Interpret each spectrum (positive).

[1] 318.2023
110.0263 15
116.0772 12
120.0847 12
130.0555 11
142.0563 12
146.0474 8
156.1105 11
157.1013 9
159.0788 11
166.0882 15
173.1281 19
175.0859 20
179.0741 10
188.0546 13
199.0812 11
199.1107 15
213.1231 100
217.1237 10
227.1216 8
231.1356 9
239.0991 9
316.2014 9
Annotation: No formula scored well. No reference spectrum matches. Retention time: 144 s.

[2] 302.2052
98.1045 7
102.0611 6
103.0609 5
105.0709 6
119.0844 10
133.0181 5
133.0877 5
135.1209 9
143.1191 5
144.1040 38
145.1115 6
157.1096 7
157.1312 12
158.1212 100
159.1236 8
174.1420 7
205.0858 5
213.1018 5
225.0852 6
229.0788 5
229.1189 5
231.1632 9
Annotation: Ion formula probably C14H28N3O4+. This scan alone may not settle the call. Much of the strong signal is not assigned to this ion. Retention time: 133 s.

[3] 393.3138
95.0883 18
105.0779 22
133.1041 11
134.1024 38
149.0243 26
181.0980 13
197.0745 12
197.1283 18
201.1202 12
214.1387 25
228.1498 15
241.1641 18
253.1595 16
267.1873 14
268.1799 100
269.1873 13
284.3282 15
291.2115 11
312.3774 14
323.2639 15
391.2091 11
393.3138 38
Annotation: Ion formula probably C28H41O+. This scan alone may not settle the call. Much of the strong signal is not assigned to this ion. Retention time: 540 s.

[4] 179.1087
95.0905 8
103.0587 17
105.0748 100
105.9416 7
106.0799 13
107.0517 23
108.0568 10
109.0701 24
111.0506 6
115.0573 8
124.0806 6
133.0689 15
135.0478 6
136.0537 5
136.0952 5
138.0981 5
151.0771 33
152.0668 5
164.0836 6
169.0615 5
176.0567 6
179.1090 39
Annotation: Precursor loses C2H6O to 133.0689. Low-mass fragments fit 151.0771 C9H11O2+. No formula scored well. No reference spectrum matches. Retention time: 297 s.

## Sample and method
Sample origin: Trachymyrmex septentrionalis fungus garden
Acquired on: maXis
Run details: treatment: PBS control; time: day 2; extract: dichloromethane:methanol 2:1; material: fungus garden
Title: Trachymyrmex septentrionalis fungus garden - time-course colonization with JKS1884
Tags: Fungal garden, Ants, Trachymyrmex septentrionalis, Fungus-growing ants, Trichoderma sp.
